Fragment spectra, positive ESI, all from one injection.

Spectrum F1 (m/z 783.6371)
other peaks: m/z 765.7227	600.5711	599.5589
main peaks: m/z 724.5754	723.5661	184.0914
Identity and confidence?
Tentative composition C45H88N2O6P+. This scan alone may not settle the call. Much of the strong signal is not assigned to this ion. tR 1247 s.

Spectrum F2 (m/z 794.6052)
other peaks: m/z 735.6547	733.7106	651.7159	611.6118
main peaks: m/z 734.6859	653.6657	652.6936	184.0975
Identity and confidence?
The ion is C46H85NO7P+. This scan alone may not settle the call. Much of the strong signal is not assigned to this ion. tR 1247 s.

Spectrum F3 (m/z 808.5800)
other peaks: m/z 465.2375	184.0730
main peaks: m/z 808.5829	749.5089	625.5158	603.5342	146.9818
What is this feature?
Losses from the precursor: C3H9N to 749.5089. Fragments: 749.5089 C41H75NaO8P+, 465.2375 C23H39NaO6P+, 146.9818 C2H5NaO4P+. Tentative composition C44H84NNaO8P+. Likely class: Glycerophospholipids. Confidence 0.64. tR 1253 s.

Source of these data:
Species: Homo sapiens
Instrument: LTQ Velos ETD
Material: blood plasma
Method: LC-MS/MS lipidomics, positive mode
Dataset: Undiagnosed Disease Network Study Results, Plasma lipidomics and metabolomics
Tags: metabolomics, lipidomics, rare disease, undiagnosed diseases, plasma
